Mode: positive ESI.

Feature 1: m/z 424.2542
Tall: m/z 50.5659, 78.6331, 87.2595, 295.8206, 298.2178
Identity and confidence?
Tentative composition C19H38NO9+. This ion alone may not settle the call. Some main peaks are unassigned, so the spectrum may be mixed. The spectrum may be mixed. Elutes at 6.2 min. Energy setting: 30.

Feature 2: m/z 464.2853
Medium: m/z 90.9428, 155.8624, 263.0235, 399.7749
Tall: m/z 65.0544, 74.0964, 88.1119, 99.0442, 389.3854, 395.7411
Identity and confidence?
Tentative composition C22H42NO9+. This ion alone may not settle the call. Some main peaks are unassigned, so the spectrum may be mixed. Elutes at 6.2 min. Energy setting: 30.

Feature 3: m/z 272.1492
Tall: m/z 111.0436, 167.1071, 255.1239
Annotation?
Tentative composition C13H22NO5+. Confidence 0.71. Elutes at 6.2 min. Energy setting: 30.
Fragment ions: 167.1071 C10H15O2+; 111.0436 C6H7O2+

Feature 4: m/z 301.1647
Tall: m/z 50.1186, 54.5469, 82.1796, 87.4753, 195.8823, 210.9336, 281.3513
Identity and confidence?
Tentative composition C15H25O6+. This ion alone may not settle the call. Some main peaks are unassigned, so the spectrum may be mixed. Elutes at 6.2 min. Energy setting: 30.

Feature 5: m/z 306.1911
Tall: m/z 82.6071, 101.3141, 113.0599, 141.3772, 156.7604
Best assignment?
Composition C14H28NO6+; not identified further. A better scan would help confirm this. Some main peaks are unassigned, so the spectrum may be mixed. Elutes at 6.2 min. Energy setting: 30.

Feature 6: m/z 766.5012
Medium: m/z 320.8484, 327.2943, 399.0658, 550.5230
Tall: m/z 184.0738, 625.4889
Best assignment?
Tentative composition C42H73NO9P+. Elutes at 6.2 min. Energy setting: 30.

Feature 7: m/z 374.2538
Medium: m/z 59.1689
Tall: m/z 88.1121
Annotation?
Tentative composition C19H36NO6+. A better scan would help confirm this. Confidence 0.87. The spectrum may be mixed. Elutes at 6.2 min. Energy setting: 30.
Fragment ions: 88.1121 C5H14N+

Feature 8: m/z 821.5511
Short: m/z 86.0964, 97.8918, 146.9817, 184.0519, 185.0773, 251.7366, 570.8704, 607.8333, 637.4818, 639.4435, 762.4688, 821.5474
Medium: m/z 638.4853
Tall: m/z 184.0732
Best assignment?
Likely the lipid PC 38:7;O (C46H78NO9P, [M+H]+). What was isolated is the M+1 isotope of that ion. Confidence 0.83. Elutes at 6.2 min. Energy setting: 30.

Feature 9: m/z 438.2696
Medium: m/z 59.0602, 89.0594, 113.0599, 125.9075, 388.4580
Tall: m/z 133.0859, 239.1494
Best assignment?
Tentative composition C20H40NO9+. The call may need more than this one scan. Confidence 0.77. The spectrum may be mixed. Elutes at 6.2 min. Energy setting: 30.
Fragment ions: 239.1494 C10H23O6+; 133.0859 C6H13O3+; 113.0599 C6H9O2+; 89.0594 C4H9O2+

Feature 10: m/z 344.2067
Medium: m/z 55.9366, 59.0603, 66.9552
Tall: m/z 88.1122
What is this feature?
Tentative composition C17H30NO6+. This ion alone may not settle the call. Confidence 0.84. The spectrum may be mixed. Elutes at 6.2 min. Energy setting: 30.
Fragment ions: 88.1122 C5H14N+

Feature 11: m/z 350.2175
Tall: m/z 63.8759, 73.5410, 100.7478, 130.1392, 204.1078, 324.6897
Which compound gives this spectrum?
Tentative composition C16H32NO7+. This ion alone may not settle the call. Some main peaks are unassigned, so the spectrum may be mixed. Elutes at 6.2 min. Energy setting: 30.

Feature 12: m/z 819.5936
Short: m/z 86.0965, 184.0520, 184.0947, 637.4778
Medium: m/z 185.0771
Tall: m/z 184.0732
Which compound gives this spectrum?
Likely the lipid PC 36:2;O2 (C44H84NO10P, [M+H]+). What was isolated is the M+1 isotope of that ion. Confidence 0.76. Elutes at 6.2 min. Energy setting: 30.

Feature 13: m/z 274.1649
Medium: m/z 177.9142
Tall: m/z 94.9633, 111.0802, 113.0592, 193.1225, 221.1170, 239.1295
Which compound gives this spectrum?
C13H24NO5+; most likely C13H20O5 as [M+NH4]+. No structure assigned. Confidence 0.94. Elutes at 6.2 min. Energy setting: 30.
Fragment ions: 221.1170 C13H17O3+ loss of 2 H2O + NH3; 193.1225 C12H17O2+ loss of CH7NO3; 113.0592 C6H9O2+; 111.0802 C7H11O+

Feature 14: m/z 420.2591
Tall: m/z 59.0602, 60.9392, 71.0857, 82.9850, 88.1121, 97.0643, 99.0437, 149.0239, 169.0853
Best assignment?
Tentative composition C20H38NO8+. A better scan would help confirm this. Confidence 0.87. Elutes at 6.2 min. Energy setting: 30.
Fragment ions: 169.0853 C9H13O3+; 149.0239 C8H5O3+; 99.0437 C5H7O2+; 97.0643 C6H9O+; 71.0857 C5H11+

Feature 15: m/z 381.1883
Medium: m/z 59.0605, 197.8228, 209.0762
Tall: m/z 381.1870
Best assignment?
Tentative composition C18H30NaO7+. This ion alone may not settle the call. Some main peaks are unassigned, so the spectrum may be mixed. The spectrum may be mixed. Elutes at 6.2 min. Energy setting: 30.

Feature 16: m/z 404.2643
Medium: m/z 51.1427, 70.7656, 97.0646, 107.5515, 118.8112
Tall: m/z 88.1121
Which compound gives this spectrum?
Tentative composition C20H38NO7+. A better scan would help confirm this. Some main peaks are unassigned, so the spectrum may be mixed. Elutes at 6.2 min. Energy setting: 30.

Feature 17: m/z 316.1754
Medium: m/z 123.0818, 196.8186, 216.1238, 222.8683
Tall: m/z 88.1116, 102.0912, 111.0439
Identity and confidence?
Tentative composition C15H26NO6+. Confidence 0.69. The spectrum may be mixed. Elutes at 6.2 min. Energy setting: 30.
Fragment ions: 111.0439 C6H7O2+; 102.0912 C5H12NO+; 88.1116 C5H14N+

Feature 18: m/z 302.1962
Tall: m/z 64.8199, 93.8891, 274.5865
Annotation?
Tentative composition C15H28NO5+. A better scan would help confirm this. Some main peaks are unassigned, so the spectrum may be mixed. Elutes at 6.2 min. Energy setting: 30.

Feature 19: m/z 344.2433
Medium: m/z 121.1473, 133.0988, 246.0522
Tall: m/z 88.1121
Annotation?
Tentative composition C18H34NO5+. A better scan would help confirm this. Confidence 0.90. The spectrum may be mixed. Elutes at 6.2 min. Energy setting: 30.
Fragment ions: 88.1121 C5H14N+

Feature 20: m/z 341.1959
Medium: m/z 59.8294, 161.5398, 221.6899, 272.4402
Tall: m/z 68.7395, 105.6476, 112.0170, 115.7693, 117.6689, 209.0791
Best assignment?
Tentative composition C18H29O6+. This ion alone may not settle the call. Some main peaks are unassigned, so the spectrum may be mixed. The spectrum may be mixed. Elutes at 6.2 min. Energy setting: 30.

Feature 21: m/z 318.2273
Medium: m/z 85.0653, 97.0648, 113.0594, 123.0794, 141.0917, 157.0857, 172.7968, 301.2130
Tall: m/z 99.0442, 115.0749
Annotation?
Tentative composition C16H32NO5+. Confidence 0.62. The spectrum may be mixed. Elutes at 6.2 min. Energy setting: 30.
Fragment ions: 157.0857 C8H13O3+; 141.0917 C8H13O2+; 123.0794 C8H11O+; 115.0749 C6H11O2+; 113.0594 C6H9O2+; 99.0442 C5H7O2+; 97.0648 C6H9O+; 85.0653 C5H9O+

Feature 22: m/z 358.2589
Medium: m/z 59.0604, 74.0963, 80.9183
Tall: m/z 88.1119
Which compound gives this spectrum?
Tentative composition C19H36NO5+. This ion alone may not settle the call. Confidence 0.76. The spectrum may be mixed. Elutes at 6.2 min. Energy setting: 30.
Fragment ions: 88.1119 C5H14N+; 74.0963 C4H12N+

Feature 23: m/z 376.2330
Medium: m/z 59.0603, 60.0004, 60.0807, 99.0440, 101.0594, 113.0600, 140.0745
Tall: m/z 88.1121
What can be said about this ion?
Tentative composition C18H34NO7+. A better scan would help confirm this. Confidence 0.84. Elutes at 6.2 min. Energy setting: 30.
Fragment ions: 113.0600 C6H9O2+; 101.0594 C5H9O2+; 99.0440 C5H7O2+; 88.1121 C5H14N+; 60.0807 C3H10N+

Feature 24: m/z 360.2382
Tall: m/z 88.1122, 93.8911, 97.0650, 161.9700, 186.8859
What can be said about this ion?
Tentative composition C18H34NO6+. A better scan would help confirm this. Confidence 0.88. Elutes at 6.2 min. Energy setting: 30.
Fragment ions: 97.0650 C6H9O+; 88.1122 C5H14N+

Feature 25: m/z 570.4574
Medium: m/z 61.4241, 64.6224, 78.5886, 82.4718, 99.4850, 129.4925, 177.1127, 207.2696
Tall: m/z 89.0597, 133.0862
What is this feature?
C29H64NO9+; most likely C29H60O9 as [M+NH4]+. No structure assigned. Confidence 0.95. Elutes at 6.2 min. Energy setting: 30.
Fragment ions: 177.1127 C8H17O4+; 133.0862 C6H13O3+; 89.0597 C4H9O2+
Ranked candidates for C29H60O9 [M+NH4]+: 26% CCCCCCCCCCCC(C)OCCOCCOCCOCCOCCOCCOCCOCCO; 14% CCCCCCCCCCCCCOCCOCCOCCOCCOCCOCCOCCOCCO; 4% CCCCCCCCCCC(CC)OCCOCCOCCOCCOCCOCCOCCOCCO (in silico); 3% CCCCCCC(CCCCCC)OCCOCCOCCOCCOCCOCCOCCOCCO (in silico); 53% something else

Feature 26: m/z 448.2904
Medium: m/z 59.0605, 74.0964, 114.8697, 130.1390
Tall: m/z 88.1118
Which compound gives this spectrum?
Low-mass fragments fit 88.1118 C5H14N+, 74.0964 C4H12N+, 59.0605 C2H7N2+. Elutes at 6.2 min. Energy setting: 30.

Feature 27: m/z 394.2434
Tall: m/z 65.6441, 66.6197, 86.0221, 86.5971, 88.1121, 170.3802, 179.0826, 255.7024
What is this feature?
Tentative composition C18H36NO8+. This ion alone may not settle the call. Some main peaks are unassigned, so the spectrum may be mixed. The spectrum may be mixed. Elutes at 6.2 min. Energy setting: 30.

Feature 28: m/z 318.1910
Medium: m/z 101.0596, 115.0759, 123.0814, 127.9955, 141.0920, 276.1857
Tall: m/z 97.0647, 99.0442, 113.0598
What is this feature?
Tentative composition C15H28NO6+. Confidence 0.87. Elutes at 6.2 min. Energy setting: 30.
Fragment ions: 115.0759 C6H11O2+; 113.0598 C6H9O2+; 101.0596 C5H9O2+; 99.0442 C5H7O2+; 97.0647 C6H9O+

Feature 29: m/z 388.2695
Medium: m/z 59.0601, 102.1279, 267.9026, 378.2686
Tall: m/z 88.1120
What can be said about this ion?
Tentative composition C20H38NO6+. A better scan would help confirm this. Confidence 0.90. The spectrum may be mixed. Elutes at 6.2 min. Energy setting: 30.
Fragment ions: 102.1279 C6H16N+; 88.1120 C5H14N+

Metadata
Organism or sample type: Caenorhabditis elegans
MS platform: Thermo Orbitrap ID-X Tribrid
Study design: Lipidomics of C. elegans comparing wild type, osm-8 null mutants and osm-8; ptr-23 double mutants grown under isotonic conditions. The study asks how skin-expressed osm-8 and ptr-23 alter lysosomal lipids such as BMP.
Sample metadata: genotype: osm-8(dr170) mutant; medium: NGM plates with OP50, 51 mM NaCl; material: whole worms (day 1 adults); time: day 1 adult; method: positive mode lipidomics, C18
Dataset: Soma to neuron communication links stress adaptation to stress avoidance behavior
